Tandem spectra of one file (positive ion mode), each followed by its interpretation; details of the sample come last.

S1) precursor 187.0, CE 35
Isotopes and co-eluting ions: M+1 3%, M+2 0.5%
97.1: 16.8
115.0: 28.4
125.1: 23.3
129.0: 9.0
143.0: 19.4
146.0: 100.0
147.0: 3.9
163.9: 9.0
Likely inorganic or metal-containing ion. A better scan would help confirm this. Estimated probability 0.78. Observed at 2.4 min.

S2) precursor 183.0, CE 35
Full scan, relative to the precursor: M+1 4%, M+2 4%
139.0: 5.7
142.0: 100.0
Likely inorganic or metal-containing ion. A better scan would help confirm this. Estimated probability 0.78. Observed at 2.2 min.

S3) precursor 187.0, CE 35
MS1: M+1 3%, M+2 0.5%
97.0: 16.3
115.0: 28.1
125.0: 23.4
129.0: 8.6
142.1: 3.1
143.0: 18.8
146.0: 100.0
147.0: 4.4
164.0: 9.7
Likely inorganic or metal-containing ion. A better scan would help confirm this. Estimated probability 0.78. Observed at 2.4 min.

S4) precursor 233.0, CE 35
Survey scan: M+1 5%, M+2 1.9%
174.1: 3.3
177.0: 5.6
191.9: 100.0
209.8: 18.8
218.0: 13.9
Likely inorganic or metal-containing ion. A better scan would help confirm this. Estimated probability 0.77. Observed at 2.3 min.

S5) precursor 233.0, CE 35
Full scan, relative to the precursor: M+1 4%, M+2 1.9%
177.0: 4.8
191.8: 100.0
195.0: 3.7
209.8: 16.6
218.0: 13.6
Likely inorganic or metal-containing ion. Estimated probability 0.65. Observed at 2.3 min.

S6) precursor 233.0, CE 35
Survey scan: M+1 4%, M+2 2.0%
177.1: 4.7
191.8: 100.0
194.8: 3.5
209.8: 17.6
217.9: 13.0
Likely inorganic or metal-containing ion. A better scan would help confirm this. Estimated probability 0.78. Observed at 2.2 min.

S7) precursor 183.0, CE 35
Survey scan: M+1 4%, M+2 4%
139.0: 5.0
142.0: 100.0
Likely inorganic or metal-containing ion. Estimated probability 0.65. Observed at 2.2 min.

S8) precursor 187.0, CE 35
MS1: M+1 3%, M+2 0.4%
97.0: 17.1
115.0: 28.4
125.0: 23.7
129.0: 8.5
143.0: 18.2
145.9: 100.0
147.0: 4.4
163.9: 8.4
Likely inorganic or metal-containing ion. A better scan would help confirm this. Estimated probability 0.78. Observed at 2.2 min.

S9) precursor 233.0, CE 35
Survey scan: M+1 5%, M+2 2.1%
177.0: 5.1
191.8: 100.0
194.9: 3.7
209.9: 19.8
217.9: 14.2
Likely inorganic or metal-containing ion. A better scan would help confirm this. Estimated probability 0.78. Observed at 2.4 min.

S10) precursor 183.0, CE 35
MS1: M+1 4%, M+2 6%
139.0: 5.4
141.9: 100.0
Likely inorganic or metal-containing ion. A better scan would help confirm this. Estimated probability 0.78. Observed at 2.4 min.

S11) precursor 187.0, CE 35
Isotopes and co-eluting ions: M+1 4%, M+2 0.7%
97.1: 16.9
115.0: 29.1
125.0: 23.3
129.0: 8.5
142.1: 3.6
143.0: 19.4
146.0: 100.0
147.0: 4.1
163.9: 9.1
Likely inorganic or metal-containing ion. A better scan would help confirm this. Estimated probability 0.78. Observed at 2.2 min.

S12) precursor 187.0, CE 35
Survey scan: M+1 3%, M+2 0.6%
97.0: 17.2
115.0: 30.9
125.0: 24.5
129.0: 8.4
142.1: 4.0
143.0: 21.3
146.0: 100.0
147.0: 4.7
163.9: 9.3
Likely inorganic or metal-containing ion. A better scan would help confirm this. Estimated probability 0.78. Observed at 2.3 min.

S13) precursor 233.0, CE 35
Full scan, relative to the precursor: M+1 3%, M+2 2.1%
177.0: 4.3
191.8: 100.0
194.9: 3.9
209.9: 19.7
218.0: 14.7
Likely inorganic or metal-containing ion. Estimated probability 0.65. Observed at 2.3 min.

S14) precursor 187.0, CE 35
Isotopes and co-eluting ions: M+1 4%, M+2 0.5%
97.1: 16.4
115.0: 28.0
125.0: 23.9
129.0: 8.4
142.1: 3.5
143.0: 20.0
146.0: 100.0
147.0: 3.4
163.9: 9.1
Likely inorganic or metal-containing ion. A better scan would help confirm this. Estimated probability 0.78. Observed at 2.3 min.

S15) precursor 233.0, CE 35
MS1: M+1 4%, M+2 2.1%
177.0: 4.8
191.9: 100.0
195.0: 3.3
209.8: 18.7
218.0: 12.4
Likely inorganic or metal-containing ion. Estimated probability 0.80. Observed at 2.4 min.

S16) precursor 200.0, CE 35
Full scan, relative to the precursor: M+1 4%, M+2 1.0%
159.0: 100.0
Likely inorganic or metal-containing ion. A better scan would help confirm this. Estimated probability 0.78. Observed at 2.2 min.

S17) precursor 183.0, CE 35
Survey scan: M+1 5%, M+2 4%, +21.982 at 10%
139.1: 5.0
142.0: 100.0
Likely inorganic or metal-containing ion. A better scan would help confirm this. Estimated probability 0.78. Observed at 2.3 min.

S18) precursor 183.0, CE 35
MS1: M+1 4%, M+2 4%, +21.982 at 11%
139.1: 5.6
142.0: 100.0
Likely inorganic or metal-containing ion. Estimated probability 0.65. Observed at 2.2 min.

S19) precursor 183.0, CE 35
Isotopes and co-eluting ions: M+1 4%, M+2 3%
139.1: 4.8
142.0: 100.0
Likely inorganic or metal-containing ion. Estimated probability 0.65. Observed at 2.3 min.

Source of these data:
Listed for the study as a whole: Physcomitrium patens, blank sample
Mass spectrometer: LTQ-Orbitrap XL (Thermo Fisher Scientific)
Sample: strain: Gransden; treatment: control; organism: Physcomitrium patens; tissue: gametophore
Title: Physcomitrella patens metabolite analysis using stable isotopes
Accession: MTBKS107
